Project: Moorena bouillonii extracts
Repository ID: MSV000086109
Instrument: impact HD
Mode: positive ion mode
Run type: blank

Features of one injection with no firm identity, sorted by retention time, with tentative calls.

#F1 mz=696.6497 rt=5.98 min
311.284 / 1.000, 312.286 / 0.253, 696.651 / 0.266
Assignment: Ion formula probably C43H86NO5+. A better scan would help confirm this.

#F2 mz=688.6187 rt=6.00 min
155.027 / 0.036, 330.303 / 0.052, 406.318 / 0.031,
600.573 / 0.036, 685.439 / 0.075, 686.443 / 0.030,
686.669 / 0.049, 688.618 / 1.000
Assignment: Reads as inorganic or metal-containing ion. A better scan would help confirm this. Estimated probability 0.78.

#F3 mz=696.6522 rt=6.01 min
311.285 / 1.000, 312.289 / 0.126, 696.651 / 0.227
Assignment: Ion formula probably C43H86NO5+. A better scan would help confirm this.

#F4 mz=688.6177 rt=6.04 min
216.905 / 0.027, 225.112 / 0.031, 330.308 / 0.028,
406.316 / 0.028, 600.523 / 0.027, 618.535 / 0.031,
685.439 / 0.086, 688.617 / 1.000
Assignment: Reads as inorganic or metal-containing ion. A better scan would help confirm this. Estimated probability 0.78.

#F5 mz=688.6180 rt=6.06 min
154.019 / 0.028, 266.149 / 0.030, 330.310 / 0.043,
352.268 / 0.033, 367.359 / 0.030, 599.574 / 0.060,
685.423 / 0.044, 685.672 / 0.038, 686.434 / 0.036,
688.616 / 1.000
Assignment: Reads as inorganic or metal-containing ion. A better scan would help confirm this. Estimated probability 0.78.

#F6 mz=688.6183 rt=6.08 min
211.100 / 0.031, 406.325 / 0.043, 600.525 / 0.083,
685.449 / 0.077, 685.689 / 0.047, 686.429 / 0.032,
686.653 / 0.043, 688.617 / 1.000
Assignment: Reads as inorganic or metal-containing ion. A better scan would help confirm this. Estimated probability 0.78.

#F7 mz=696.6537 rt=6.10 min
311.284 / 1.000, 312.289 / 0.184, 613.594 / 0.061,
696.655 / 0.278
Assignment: Ion formula probably C43H86NO5+. A better scan would help confirm this.

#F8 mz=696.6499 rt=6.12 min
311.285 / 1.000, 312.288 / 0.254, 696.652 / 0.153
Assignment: Ion formula probably C43H86NO5+. A better scan would help confirm this.

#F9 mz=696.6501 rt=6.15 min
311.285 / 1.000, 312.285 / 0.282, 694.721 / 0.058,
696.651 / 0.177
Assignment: Ion formula probably C43H86NO5+. A better scan would help confirm this.

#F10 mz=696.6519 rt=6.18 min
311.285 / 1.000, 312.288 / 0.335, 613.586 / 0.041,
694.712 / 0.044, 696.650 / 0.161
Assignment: Ion formula probably C43H86NO5+. A better scan would help confirm this. Much of the strong signal is not assigned to this ion.

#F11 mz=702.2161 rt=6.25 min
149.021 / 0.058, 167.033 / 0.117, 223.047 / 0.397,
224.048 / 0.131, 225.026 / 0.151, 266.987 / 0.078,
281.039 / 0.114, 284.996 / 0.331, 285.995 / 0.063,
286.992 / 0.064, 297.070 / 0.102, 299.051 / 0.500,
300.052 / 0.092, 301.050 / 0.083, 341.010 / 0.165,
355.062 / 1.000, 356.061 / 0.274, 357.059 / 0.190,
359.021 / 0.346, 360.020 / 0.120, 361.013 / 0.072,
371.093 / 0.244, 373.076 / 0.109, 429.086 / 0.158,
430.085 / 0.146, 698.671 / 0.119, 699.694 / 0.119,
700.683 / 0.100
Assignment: Candidate ion formulas, none certain: C32H36N3O15+ (score 0.16, explains 89%).

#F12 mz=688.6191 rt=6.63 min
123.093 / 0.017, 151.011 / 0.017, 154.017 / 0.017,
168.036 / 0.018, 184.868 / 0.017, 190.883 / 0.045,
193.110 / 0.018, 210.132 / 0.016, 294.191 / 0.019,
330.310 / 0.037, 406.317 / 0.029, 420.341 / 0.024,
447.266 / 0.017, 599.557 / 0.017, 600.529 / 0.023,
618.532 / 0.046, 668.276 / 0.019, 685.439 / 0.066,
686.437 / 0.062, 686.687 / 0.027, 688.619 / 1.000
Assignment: Reads as inorganic or metal-containing ion. A better scan would help confirm this. Estimated probability 0.78.

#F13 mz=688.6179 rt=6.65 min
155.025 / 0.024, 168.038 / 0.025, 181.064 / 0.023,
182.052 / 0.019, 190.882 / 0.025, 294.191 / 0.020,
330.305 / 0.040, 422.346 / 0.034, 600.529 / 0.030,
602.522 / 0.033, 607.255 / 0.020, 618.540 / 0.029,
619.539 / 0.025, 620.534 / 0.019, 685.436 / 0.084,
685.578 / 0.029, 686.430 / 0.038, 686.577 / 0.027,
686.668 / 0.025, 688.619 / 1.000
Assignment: Reads as inorganic or metal-containing ion. A better scan would help confirm this. Estimated probability 0.77.

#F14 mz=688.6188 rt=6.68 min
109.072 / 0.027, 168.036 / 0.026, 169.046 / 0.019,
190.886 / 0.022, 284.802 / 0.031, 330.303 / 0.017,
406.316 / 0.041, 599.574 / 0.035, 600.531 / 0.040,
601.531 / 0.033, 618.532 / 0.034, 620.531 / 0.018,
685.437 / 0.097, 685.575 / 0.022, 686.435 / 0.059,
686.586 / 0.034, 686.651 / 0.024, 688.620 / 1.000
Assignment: Reads as inorganic or metal-containing ion. A better scan would help confirm this. Estimated probability 0.78.

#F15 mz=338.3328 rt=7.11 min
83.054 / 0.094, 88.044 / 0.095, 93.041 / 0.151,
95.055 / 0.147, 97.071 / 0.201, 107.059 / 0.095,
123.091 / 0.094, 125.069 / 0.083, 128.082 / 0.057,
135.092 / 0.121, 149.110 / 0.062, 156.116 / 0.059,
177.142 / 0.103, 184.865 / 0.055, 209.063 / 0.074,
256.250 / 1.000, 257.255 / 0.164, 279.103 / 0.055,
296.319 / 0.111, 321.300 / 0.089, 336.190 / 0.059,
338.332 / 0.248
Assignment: No annotation.

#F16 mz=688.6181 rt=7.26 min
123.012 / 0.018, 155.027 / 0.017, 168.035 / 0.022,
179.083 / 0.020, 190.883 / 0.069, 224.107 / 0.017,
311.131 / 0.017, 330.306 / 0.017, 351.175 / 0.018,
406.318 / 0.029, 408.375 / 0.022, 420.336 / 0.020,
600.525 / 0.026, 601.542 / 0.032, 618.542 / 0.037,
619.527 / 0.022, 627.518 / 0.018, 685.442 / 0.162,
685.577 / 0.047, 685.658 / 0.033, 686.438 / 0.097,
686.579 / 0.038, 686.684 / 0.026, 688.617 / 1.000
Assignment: Reads as inorganic or metal-containing ion. A better scan would help confirm this. Estimated probability 0.77.

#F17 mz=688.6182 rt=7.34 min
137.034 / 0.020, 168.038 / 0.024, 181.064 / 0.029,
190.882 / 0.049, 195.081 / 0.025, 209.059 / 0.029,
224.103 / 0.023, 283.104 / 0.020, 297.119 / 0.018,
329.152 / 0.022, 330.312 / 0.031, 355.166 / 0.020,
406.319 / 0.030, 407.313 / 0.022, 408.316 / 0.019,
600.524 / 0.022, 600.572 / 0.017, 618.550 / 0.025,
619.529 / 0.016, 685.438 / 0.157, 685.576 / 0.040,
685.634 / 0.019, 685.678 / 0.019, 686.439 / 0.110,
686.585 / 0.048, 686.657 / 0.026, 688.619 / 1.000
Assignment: Reads as inorganic or metal-containing ion. A better scan would help confirm this. Estimated probability 0.78.

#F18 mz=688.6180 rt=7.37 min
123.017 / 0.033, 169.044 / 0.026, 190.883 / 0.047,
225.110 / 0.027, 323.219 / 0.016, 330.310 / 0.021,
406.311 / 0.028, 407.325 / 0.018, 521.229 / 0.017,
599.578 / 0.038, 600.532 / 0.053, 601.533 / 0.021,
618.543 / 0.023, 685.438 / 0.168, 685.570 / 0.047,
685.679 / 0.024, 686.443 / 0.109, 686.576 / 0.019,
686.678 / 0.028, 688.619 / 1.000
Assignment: Reads as inorganic or metal-containing ion. A better scan would help confirm this. Estimated probability 0.78.

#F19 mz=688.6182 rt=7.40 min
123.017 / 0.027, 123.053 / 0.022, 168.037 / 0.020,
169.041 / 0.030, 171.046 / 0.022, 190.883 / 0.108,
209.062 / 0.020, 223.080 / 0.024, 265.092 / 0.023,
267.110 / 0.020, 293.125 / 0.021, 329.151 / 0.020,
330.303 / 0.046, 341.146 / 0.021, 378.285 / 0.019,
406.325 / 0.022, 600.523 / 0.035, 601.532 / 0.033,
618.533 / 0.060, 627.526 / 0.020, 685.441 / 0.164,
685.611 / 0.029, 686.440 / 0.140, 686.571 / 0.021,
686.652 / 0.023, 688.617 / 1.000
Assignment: Reads as inorganic or metal-containing ion. A better scan would help confirm this. Estimated probability 0.75.
